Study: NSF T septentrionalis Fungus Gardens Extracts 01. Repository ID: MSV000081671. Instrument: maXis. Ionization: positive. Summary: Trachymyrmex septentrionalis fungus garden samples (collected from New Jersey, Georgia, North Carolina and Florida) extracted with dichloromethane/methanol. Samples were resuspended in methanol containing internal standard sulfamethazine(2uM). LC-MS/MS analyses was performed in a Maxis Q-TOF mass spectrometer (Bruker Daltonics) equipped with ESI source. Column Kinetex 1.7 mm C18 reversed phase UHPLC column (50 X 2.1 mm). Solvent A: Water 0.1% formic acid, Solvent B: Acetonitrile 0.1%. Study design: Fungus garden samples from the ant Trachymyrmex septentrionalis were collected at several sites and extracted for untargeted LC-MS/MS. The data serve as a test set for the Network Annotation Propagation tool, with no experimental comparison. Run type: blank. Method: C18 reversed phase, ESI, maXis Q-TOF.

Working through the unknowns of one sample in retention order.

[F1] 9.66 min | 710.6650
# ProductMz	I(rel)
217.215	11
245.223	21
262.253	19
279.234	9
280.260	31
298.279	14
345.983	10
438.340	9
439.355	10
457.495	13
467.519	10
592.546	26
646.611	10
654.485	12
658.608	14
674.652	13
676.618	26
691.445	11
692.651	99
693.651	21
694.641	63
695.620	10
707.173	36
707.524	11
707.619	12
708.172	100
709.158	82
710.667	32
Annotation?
Best ion formula, uncertain: C44H88NO5+.

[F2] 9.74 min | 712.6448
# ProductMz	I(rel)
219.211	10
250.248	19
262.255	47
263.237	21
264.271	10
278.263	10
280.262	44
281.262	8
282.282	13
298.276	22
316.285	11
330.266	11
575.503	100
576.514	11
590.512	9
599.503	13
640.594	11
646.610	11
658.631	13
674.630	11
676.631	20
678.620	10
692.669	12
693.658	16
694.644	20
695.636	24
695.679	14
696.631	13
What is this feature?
Best ion formula, uncertain: C43H86NO6+.

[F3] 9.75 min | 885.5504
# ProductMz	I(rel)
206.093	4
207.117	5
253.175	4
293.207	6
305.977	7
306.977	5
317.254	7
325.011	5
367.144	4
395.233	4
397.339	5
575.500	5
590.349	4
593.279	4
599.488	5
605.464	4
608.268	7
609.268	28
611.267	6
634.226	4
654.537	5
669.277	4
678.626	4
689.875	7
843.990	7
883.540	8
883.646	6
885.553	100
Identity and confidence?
Best ion formula, uncertain: C55H73N4O6+. A better scan would help confirm this. Estimated probability 0.72.
Candidates for C55H72N4O6 [M+H]+, with the chance of each: CCC1c2cc3[nH]c4c(c3C)C(=O)C(C(=O)OC)=c4c3nc(cc4[nH]c(cc(n2)C1C)c(=C(C)O)c4C)C(C)C3CCC(=O)OCC=C(C)CCCC(C)CCC=C(C)CCC=C(C)C: 0.08; CC=C1c2cc3[nH]c4c(c3C)C(=O)C(C(=O)OC)=c4c3nc(cc4[nH]c(cc(n2)C1C)c(=C(C)O)c4C)C(C)C3CCC(=O)OCC=C(C)CCCC(C)CCCC(C)CCC=C(C)C: 0.06; CC=C1c2cc3[nH]c4c(c5nc(cc6[nH]c(cc(n2)C1C)c(C(C)=O)c6C)C(C)C5CCC(=O)OCC=C(C)CCCC(C)CCCC(C)CCC=C(C)C)C(C(=O)OC)=C(O)c4c3C: 0.06; Pheophytin-b, C=Cc1c(C)c2cc3nc(c4c5[nH]c(cc6nc(cc1[nH]2)C(C=O)=C6CC)c(C)c5C(=O)C4C(=O)OC)C(CCC(=O)OCC=C(C)CCCC(C)CCCC(C)CCCC(C)C)C3C: 0.06; CCC1c2cc3[nH]c4c(c5nc(cc6[nH]c(cc(n2)C1C)c(C(C)=O)c6C)C(C)C5CCC(=O)OCC=C(C)CCCC(C)CCC=C(C)CCC=C(C)C)C(C(=O)OC)=C(O)c4c3C: 0.05; something else: 0.69
Peak formulas, by exact mass: m/z 206.093 C10H12N3O2+; m/z 207.117 C16H15+; m/z 253.175 C10H25N2O5+; m/z 293.207 C13H29N2O5+; m/z 317.254 C15H33N4O3+; m/z 367.144 C24H19N2O2+; m/z 395.233 C24H31N2O3+; m/z 590.349 C36H48NO6+; m/z 593.279 C37H39NO6+•; m/z 599.488 C36H63N4O3+; m/z 605.464 C34H61N4O5+; m/z 609.268 C35H37N4O6+; m/z 611.267 C40H37NO5+•; m/z 885.553 precursor

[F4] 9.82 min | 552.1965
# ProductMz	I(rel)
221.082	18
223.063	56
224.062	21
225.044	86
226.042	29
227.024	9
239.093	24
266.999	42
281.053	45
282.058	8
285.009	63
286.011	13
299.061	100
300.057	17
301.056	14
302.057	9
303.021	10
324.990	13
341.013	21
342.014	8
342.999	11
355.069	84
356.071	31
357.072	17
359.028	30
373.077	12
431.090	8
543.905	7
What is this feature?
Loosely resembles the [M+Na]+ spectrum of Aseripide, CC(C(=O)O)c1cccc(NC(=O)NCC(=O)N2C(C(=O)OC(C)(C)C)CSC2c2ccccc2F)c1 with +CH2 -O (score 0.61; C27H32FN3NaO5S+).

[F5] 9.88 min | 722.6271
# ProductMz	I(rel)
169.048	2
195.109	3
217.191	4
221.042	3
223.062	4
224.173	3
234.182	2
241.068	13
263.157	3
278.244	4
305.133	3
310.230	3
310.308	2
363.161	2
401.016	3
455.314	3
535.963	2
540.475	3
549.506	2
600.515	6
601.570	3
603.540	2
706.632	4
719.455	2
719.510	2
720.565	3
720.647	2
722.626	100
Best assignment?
Ion formula C42H85NNaO6+; adduct and structure open. This ion alone may not settle the call.

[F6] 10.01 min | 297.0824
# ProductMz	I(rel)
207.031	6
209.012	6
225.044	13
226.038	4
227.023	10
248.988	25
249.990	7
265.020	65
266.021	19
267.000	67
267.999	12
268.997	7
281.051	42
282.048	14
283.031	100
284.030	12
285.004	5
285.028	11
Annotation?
Reads as siloxane background ion. A better scan would help confirm this. Estimated probability 0.93.

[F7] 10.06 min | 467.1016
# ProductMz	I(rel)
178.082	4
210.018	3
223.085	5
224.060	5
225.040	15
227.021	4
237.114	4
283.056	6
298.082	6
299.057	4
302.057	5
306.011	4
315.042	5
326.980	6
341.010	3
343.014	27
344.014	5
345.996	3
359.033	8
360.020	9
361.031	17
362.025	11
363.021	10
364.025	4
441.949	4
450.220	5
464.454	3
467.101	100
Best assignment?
No confident match or formula.

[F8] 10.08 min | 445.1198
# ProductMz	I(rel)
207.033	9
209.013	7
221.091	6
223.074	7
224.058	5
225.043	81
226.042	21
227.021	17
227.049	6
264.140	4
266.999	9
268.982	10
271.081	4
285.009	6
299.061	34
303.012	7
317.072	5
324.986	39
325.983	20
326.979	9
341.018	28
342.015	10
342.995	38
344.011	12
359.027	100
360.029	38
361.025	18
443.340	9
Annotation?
Reads as siloxane background ion. Estimated probability 0.95.

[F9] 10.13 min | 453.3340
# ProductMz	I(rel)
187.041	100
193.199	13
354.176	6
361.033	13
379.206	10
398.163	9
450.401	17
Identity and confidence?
Ion formula C28H46NaO3+; adduct and structure open. This ion alone may not settle the call. Some main peaks are unassigned, so the spectrum may be mixed.

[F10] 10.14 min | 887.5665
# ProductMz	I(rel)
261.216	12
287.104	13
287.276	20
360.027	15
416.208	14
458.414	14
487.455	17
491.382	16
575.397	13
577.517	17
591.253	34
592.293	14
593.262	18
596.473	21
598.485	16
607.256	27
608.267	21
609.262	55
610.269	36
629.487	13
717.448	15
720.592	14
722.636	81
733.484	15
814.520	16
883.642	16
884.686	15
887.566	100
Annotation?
Best ion formula, uncertain: C55H75N4O6+.

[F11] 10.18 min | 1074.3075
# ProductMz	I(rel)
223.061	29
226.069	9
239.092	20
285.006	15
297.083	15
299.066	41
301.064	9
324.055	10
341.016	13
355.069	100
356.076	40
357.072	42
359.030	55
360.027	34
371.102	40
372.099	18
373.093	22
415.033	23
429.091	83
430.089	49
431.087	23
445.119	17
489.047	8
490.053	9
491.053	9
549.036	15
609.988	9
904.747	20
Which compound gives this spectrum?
Reads as siloxane background ion. Estimated probability 0.95.

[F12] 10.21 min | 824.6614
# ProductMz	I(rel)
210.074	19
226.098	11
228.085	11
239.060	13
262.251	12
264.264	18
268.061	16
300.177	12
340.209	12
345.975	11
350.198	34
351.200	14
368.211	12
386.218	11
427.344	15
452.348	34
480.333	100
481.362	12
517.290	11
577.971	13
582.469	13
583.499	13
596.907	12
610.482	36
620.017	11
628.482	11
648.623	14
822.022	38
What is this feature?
Best ion formula, uncertain: C48H90NO9+. This ion alone may not settle the call. Estimated probability 0.56.
Peak formulas, by exact mass: m/z 226.098 C15H14O2+•; m/z 262.251 C18H32N+; m/z 386.218 C19H32NO7+; m/z 427.344 C28H45NO2+•; m/z 452.348 C27H48O5+•; m/z 480.333 C27H46NO6+; m/z 610.482 C36H66O7+•; m/z 648.623 C46H80O+•

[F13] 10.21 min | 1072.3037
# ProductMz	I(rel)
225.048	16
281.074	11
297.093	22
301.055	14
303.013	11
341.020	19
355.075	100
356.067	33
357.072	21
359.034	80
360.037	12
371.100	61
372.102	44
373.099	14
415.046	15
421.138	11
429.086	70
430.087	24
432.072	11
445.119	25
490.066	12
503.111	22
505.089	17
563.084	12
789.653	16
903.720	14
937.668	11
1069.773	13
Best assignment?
Reads as siloxane background ion. A better scan would help confirm this. Estimated probability 0.93.

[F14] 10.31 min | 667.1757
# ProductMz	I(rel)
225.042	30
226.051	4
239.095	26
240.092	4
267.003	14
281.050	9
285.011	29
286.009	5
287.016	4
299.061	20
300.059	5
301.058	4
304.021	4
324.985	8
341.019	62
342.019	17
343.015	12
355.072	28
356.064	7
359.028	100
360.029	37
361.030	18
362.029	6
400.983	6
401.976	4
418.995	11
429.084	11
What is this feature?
Reads as siloxane background ion. Estimated probability 0.95.

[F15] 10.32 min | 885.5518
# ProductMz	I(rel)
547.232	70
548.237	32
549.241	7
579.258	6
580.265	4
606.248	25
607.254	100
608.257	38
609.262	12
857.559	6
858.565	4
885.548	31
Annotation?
C55H73N4O6+; most likely C55H72N4O6 as [M+H]+. No structure assigned. Estimated probability 0.90.
Candidates for C55H72N4O6 [M+H]+, with the chance of each: C=CC1=C(C)C2=NC1=CC1=NC(=C(CC)C1=CO)C=c1[nH]c3c(c1C)C(=O)C(C(=O)OC)C=3C1=NC(=C2)C(C)C1CCC(=O)OCC=C(C)CCCC(C)CCCC(C)CCCC(C)C: 0.30; C=CC1=C(C)C2=NC1=CC1=NC(=CC3=NC4=C(C5=NC(=C2)C(C)C5CCC(=O)OCC=C(C)CCCC(C)CCCC(C)CCCC(C)C)C(O)(C(=O)OC)C(=O)C4=C3C)C(CC)=C1C: 0.07; C=CC1=C2C=C3N=C(C=c4[nH]c5c(c4C)C(=O)C(C(=O)OC)C=5C4=NC(=CC(=N2)C1=CO)C(C)C4CCC(=O)OCC=C(C)CCCC(C)CCCC(C)CCCC(C)C)C(CC)=C3C: 0.04; something else: 0.59
Peak formulas, by exact mass: m/z 547.232 C33H31N4O4+; m/z 579.258 C34H35N4O5+; m/z 606.248 C35H34N4O6+•; m/z 607.254 C35H35N4O6+; m/z 857.559 C54H73N4O5+ loss of CO; m/z 885.548 precursor
